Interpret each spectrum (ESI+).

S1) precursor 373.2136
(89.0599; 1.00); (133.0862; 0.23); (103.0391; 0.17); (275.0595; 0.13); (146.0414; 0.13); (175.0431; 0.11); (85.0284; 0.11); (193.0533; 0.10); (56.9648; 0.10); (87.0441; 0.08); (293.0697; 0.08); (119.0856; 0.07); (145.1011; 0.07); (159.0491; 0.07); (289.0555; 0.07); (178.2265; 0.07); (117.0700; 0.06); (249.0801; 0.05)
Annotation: Small ions: 145.1011 C11H13+, 133.0862 C6H13O3+, 119.0856 C9H11+, 117.0700 C9H9+, 103.0391 C4H7O3+, 89.0599 C4H9O2+, 87.0441 C4H7O2+, 85.0284 C4H5O2+. Possible markers: 133.0862 (polyethylene glycol unit), 89.0599 (polyethylene glycol unit). Energy setting: 50.

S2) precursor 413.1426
(237.1099; 1.00) C11H18NaO4+ loss of C6H8O6; (155.0341; 0.92) C7H7O4+; (237.0785; 0.49); (255.0907; 0.30); (191.1068; 0.18) C12H15O2+; (116.9860; 0.13); (163.0754; 0.10) C10H11O2+; (98.9755; 0.09); (219.1384; 0.09) C14H19O2+ loss of C3H7NaO8; (255.1075; 0.08) C9H19O8+ loss of C8H7NaO2; (119.0859; 0.08) C9H11+; (211.1008; 0.08); (243.0729; 0.07); (85.0286; 0.07) C4H5O2+; (56.9649; 0.07); (81.0700; 0.07) C6H9+; (135.0804; 0.06) C9H11O+; (121.1015; 0.06) C9H13+
Annotation: Ion formula probably C17H26NaO10+. Energy setting: 40.

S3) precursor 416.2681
(89.0600; 1.00) C4H9O2+; (159.1171; 0.66) C12H15+; (133.0863; 0.51) C6H13O3+; (101.0600; 0.13) C5H9O2+; (87.0445; 0.10) C4H7O2+; (177.1275; 0.09) C12H17O+; (85.0285; 0.09) C4H5O2+; (205.1224; 0.08) C13H17O2+; (145.0860; 0.07) C7H13O3+; (221.0808; 0.06); (177.1122; 0.06) C8H17O4+; (201.1274; 0.05) C14H17O+; (57.0336; 0.04) C3H5O+; (141.0182; 0.04) C6H5O4+; (90.0632; 0.04); (99.0443; 0.04) C5H7O2+; (73.0285; 0.04); (131.0706; 0.04)
Annotation: Ion formula probably C18H42NO7S+. The call may need more than this one scan. Energy setting: 40.
Possible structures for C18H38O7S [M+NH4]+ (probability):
2-[2-(2-dodecoxyethoxy)ethoxy]ethyl hydrogen sulfate, CCCCCCCCCCCCOCCOCCOCCOS(=O)(=O)O (0.21)
none of these (0.79)

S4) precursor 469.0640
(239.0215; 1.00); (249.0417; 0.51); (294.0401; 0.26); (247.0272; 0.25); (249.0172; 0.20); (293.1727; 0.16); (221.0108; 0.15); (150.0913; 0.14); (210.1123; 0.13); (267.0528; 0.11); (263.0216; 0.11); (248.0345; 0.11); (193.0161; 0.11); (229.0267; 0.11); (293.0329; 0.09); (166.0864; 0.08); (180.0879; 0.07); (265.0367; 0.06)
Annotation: Small ions: 150.0913 C9H12NO+. Energy setting: 40.

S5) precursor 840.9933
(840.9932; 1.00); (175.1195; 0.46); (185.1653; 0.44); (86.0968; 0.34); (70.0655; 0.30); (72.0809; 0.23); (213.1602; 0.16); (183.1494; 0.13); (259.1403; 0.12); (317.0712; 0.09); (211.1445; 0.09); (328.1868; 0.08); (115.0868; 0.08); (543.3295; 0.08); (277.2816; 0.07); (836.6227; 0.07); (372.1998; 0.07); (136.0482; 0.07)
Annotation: Small ions: 115.0868 C5H11N2O+, 86.0968 C5H12N+, 72.0809 C4H10N+, 70.0655 C4H8N+. Possible markers: 86.0968 (leucine or isoleucine immonium), 70.0655 (proline immonium). Energy setting: 25.

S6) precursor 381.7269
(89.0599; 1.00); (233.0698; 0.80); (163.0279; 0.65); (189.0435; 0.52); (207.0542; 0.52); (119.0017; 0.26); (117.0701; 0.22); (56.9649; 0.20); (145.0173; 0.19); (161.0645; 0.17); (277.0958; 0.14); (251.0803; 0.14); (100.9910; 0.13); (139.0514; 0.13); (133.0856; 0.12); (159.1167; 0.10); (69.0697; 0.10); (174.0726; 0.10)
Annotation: Small ions: 159.1167 C12H15+, 117.0701 C9H9+, 89.0599 C4H9O2+, 69.0697 C5H9+. Possible markers: 89.0599 (polyethylene glycol unit). Energy setting: 60.

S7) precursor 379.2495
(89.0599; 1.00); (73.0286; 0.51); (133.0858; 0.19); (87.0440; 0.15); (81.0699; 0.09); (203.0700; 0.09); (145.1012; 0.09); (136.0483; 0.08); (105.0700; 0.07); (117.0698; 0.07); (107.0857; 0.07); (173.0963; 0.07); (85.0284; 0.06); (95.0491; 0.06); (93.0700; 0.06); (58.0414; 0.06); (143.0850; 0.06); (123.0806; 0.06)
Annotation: Small ions: 145.1012 C11H13+, 133.0858 C6H13O3+, 123.0806 C8H11O+, 117.0698 C9H9+, 107.0857 C8H11+, 105.0700 C8H9+, 95.0491 C6H7O+, 93.0700 C7H9+, 89.0599 C4H9O2+, 87.0440 C4H7O2+, 85.0284 C4H5O2+, 81.0699 C6H9+, 73.0286 C3H5O2+. Possible markers: 133.0858 (polyethylene glycol unit), 89.0599 (polyethylene glycol unit). Energy setting: 50.

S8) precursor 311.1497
(197.0812; 1.00) C10H13O4+ loss of C6H10O2; (56.9650; 0.17); (251.0960; 0.17); (151.0754; 0.17) C9H11O2+ loss of C7H12O4; (84.9598; 0.16); (223.1121; 0.13); (169.0859; 0.11) C9H13O3+ loss of C7H10O3; (170.0138; 0.10); (265.1593; 0.10); (269.1070; 0.09); (222.1038; 0.08); (154.0628; 0.08); (182.0575; 0.08); (95.0857; 0.07) C7H11+; (171.9933; 0.07); (93.0701; 0.07) C7H9+; (205.0905; 0.07); (107.0857; 0.06) C8H11+
Annotation: Likely formula C16H22O6 ([M+H]+, ion C16H23O6+). This scan alone may not settle the call. Energy setting: 40.
Possible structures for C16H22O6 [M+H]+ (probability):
COc1c(O)c(C)c(CC=C(C)CCC(=O)O)c(O)c1OC (0.09)
COc1c(O)c(C)c2c(c1OC)OC(C)(CCC(=O)O)CC2 (0.03)
none of these (0.88)

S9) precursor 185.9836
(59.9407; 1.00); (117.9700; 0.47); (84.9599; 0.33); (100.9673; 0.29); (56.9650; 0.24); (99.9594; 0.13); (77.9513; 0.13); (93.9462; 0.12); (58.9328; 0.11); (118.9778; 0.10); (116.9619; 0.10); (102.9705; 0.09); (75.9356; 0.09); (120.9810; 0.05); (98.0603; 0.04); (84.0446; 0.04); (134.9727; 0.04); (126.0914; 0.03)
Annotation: Likely inorganic or metal-containing ion. Energy setting: 50.

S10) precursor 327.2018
(89.0599; 1.00) C4H9O2+; (263.0366; 0.34); (133.0861; 0.27) C6H13O3+ loss of C8H18O5; (191.0155; 0.22); (280.9050; 0.07); (98.9842; 0.06); (201.0362; 0.05); (177.1124; 0.04) C8H17O4+ loss of C6H14O4; (87.0440; 0.04); (267.1075; 0.04)
Annotation: [M+H]+ of C14H30O8, probably heptaethylene glycol, OCCOCCOCCOCCOCCOCCOCCO. Likely class: Organooxygen compounds. Energy setting: 30.
Possible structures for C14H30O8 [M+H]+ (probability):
heptaethylene glycol, OCCOCCOCCOCCOCCOCCOCCO (0.83)
none of these (0.17)

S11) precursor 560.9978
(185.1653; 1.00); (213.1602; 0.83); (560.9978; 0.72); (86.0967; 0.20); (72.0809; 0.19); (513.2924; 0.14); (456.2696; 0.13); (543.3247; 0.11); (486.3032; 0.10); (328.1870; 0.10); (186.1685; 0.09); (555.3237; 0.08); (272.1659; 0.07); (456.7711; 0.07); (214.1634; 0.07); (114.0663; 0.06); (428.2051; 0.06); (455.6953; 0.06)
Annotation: Small ions: 114.0663 C4H8N3O+, 86.0967 C5H12N+, 72.0809 C4H10N+. Possible markers: 86.0967 (leucine or isoleucine immonium). Energy setting: 15.

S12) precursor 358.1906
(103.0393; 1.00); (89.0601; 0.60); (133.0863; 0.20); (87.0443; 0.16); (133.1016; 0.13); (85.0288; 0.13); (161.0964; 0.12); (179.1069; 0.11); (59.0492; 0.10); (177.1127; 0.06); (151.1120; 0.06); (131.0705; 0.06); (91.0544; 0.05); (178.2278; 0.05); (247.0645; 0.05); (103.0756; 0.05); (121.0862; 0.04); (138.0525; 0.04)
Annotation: Small ions: 151.1120 C10H15O+, 133.1016 C10H13+, 133.0863 C6H13O3+, 131.0705 C6H11O3+, 103.0393 C4H7O3+, 91.0544 C7H7+, 89.0601 C4H9O2+, 87.0443 C4H7O2+, 85.0288 C4H5O2+, 59.0492 C3H7O+. Possible markers: 133.0863 (polyethylene glycol unit), 89.0601 (polyethylene glycol unit). Energy setting: 40.

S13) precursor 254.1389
(222.1110; 1.00); (145.1014; 0.41) C11H13+ loss of C2H7NO4; (117.0701; 0.28) C9H9+ loss of C4H11NO4; (211.0405; 0.19); (84.0442; 0.17) C4H6NO+ loss of C9H14O3; (56.9648; 0.16); (91.0541; 0.12) C7H7+ loss of C6H13NO4; (95.0491; 0.11) C6H7O+ loss of C7H13NO3; (92.0496; 0.11) C6H6N+ loss of C7H14O4; (105.0698; 0.10) C8H9+ loss of C5H11NO4; (108.0445; 0.10) C6H6NO+ loss of C7H14O3; (55.0543; 0.09) C4H7+ loss of C9H13NO4; (84.9597; 0.09); (67.0542; 0.09) C5H7+ loss of C8H13NO4; (148.0760; 0.09) C9H10NO+ loss of C4H10O3; (81.0335; 0.09) C5H5O+ loss of C8H15NO3; (114.0659; 0.08); (174.9191; 0.07)
Annotation: Ion formula probably C13H20NO4+. This scan alone may not settle the call. Energy setting: 50.

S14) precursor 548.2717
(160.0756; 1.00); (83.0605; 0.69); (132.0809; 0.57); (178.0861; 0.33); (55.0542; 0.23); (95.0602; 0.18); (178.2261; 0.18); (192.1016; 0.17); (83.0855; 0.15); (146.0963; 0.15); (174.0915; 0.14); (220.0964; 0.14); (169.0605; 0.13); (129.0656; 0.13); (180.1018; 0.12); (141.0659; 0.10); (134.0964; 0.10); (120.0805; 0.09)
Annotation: Small ions: 160.0756 C10H10NO+, 146.0963 C10H12N+, 141.0659 C6H9N2O2+, 134.0964 C9H12N+, 132.0809 C9H10N+, 129.0656 C5H9N2O2+, 120.0805 C8H10N+, 95.0602 C5H7N2+, 83.0855 C6H11+, 83.0605 C4H7N2+, 55.0542 C4H7+. Energy setting: 80.

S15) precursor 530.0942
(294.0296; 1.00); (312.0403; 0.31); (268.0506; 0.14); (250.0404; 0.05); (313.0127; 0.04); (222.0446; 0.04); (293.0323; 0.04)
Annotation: Candidate ion formulas, none certain: C16H26N3O13P2+ 0.42. Energy setting: 30.

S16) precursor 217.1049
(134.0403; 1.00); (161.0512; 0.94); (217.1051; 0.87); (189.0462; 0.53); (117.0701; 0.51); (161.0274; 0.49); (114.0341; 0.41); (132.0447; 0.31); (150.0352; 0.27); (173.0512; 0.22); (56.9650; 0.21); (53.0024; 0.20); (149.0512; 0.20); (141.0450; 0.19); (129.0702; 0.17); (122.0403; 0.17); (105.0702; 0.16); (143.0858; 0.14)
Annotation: Small ions: 143.0858 C11H11+, 129.0702 C10H9+, 117.0701 C9H9+, 105.0702 C8H9+. Energy setting: 40.

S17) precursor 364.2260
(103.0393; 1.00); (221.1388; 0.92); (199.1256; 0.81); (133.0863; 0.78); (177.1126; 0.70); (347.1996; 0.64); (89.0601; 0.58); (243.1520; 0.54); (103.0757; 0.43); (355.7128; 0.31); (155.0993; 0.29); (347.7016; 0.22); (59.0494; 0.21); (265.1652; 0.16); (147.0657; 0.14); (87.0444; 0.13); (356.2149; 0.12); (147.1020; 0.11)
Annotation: Losses from the precursor: NH3 to 347.1996. Small ions: 147.1020 C7H15O3+, 147.0657 C6H11O4+, 133.0863 C6H13O3+, 103.0757 C5H11O2+, 103.0393 C4H7O3+, 89.0601 C4H9O2+, 87.0444 C4H7O2+, 59.0494 C3H7O+. Possible markers: 133.0863 (polyethylene glycol unit), 89.0601 (polyethylene glycol unit). Energy setting: 15.

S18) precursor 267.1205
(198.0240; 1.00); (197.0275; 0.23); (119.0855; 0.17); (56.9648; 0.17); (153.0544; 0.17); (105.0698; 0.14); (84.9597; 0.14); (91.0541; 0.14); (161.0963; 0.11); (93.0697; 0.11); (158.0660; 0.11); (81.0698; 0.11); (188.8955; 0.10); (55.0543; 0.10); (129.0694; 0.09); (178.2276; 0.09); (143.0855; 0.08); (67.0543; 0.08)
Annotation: Ion formula probably C12H20NaO5+. The call may need more than this one scan. Much of the strong signal is not assigned to this ion. Energy setting: 50.

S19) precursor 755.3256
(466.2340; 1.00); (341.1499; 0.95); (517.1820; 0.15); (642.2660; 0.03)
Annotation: Ion formula probably C38H52NaO14+. This scan alone may not settle the call. Energy setting: 30.

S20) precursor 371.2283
(89.0601; 1.00) C4H9O2+; (133.0864; 0.39) C6H13O3+; (287.9834; 0.34); (289.9993; 0.18); (195.1362; 0.17); (329.9938; 0.16); (305.9935; 0.14); (271.9882; 0.07); (129.0549; 0.06) C6H9O3+; (186.9915; 0.05); (213.0550; 0.05); (285.0092; 0.04); (111.0441; 0.04); (87.0442; 0.03)
Annotation: Ion formula probably C16H35O9+. Energy setting: 30.

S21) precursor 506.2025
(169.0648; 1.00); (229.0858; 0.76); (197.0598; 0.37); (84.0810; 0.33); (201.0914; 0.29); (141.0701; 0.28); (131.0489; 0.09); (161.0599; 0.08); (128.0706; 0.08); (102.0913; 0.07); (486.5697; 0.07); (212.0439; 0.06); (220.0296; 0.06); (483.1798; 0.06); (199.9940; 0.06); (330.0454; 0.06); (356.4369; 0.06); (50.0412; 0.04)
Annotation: Candidate ion formulas, none certain: C25H32NO10+ 0.87. Assuming C25H32NO10+: main product ions: 330.0454 C12H12NO10+, 229.0858 C14H13O3+, 220.0296 C3H10NO10+, 201.0914 C13H13O2+, 197.0598 C13H9O2+, 169.0648 C12H9O+, 161.0599 C10H9O2+, 141.0701 C11H9+, 131.0489 C9H7O+. Energy setting: 50.

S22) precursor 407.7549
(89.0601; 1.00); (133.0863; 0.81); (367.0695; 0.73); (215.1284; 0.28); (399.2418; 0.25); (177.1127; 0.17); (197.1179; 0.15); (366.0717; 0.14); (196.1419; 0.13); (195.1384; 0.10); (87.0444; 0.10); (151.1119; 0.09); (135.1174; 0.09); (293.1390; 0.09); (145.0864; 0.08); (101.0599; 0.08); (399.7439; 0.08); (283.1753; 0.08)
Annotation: Small ions: 151.1119 C10H15O+, 145.0864 C7H13O3+, 135.1174 C10H15+, 133.0863 C6H13O3+, 101.0599 C5H9O2+, 89.0601 C4H9O2+, 87.0444 C4H7O2+. Possible markers: 133.0863 (polyethylene glycol unit), 89.0601 (polyethylene glycol unit). Energy setting: 25.

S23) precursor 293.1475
(197.0810; 1.00) C10H13O4+ loss of C3H9N2Na; (151.0481; 0.23) C5H8N2NaO2+ loss of C8H14O2; (151.0755; 0.23) C9H11O2+ loss of C4H11N2NaO2; (146.0603; 0.22) C9H8NO+ loss of C4H14NNaO3; (169.0860; 0.18) C9H13O3+ loss of C4H9N2NaO; (154.0628; 0.17); (182.0574; 0.14); (217.0862; 0.13); (123.0529; 0.11) C4H8N2NaO+ loss of C9H14O3; (137.0599; 0.09) C8H9O2+ loss of C5H13N2NaO2; (247.0870; 0.08); (152.0318; 0.08) C5H7NNaO3+ loss of C8H15NO; (132.0443; 0.07) C8H6NO+ loss of C5H16NNaO3; (56.9648; 0.07); (220.0298; 0.07); (169.0585; 0.07) C5H10N2NaO3+ loss of C8H12O; (84.9596; 0.07); (81.0700; 0.06) C6H9+
Annotation: Ion formula probably C13H22N2NaO4+. The call may need more than this one scan. Energy setting: 40.

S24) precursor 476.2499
(85.0287; 1.00) C4H5O2+; (300.2176; 0.71) C16H30NO4+ loss of C6H8O6; (241.1439; 0.39) C13H21O4+; (139.1121; 0.27) C9H15O+; (111.1172; 0.17) C8H15+; (89.0601; 0.12) C4H9O2+; (69.0702; 0.10) C5H9+; (60.0811; 0.09) C3H10N+; (171.0656; 0.05) C8H11O4+; (178.2258; 0.05); (223.0968; 0.04) C12H15O4+; (144.1021; 0.04) C7H14NO2+; (133.0859; 0.04); (121.1011; 0.03)
Annotation: Ion formula probably C22H38NO10+. Energy setting: 40.

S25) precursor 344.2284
(89.0599; 1.00) C4H9O2+; (133.0860; 0.22) C6H13O3+; (191.1069; 0.16); (145.1014; 0.16) C11H13+ loss of C3H21NO8; (275.0598; 0.13); (293.0687; 0.12); (85.0287; 0.12) C4H5O2+; (193.0535; 0.10); (117.0699; 0.09) C9H9+; (163.0753; 0.08) C10H11O2+ loss of C4H23NO6; (56.9648; 0.08); (175.0431; 0.06); (321.0920; 0.05); (158.0963; 0.05) C11H12N+ loss of C3H22O8; (81.0700; 0.05) C6H9+; (247.0643; 0.04); (119.0858; 0.03); (87.0441; 0.03)
Annotation: [M+NH4]+ of C14H30O8; best candidate, uncertain: heptaethylene glycol, OCCOCCOCCOCCOCCOCCOCCO. Likely class: Organooxygen compounds. Energy setting: 40.
Possible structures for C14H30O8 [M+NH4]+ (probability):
heptaethylene glycol, OCCOCCOCCOCCOCCOCCOCCO (0.62)
none of these (0.38)

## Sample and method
Species named by the depositors: Homo sapiens
Title: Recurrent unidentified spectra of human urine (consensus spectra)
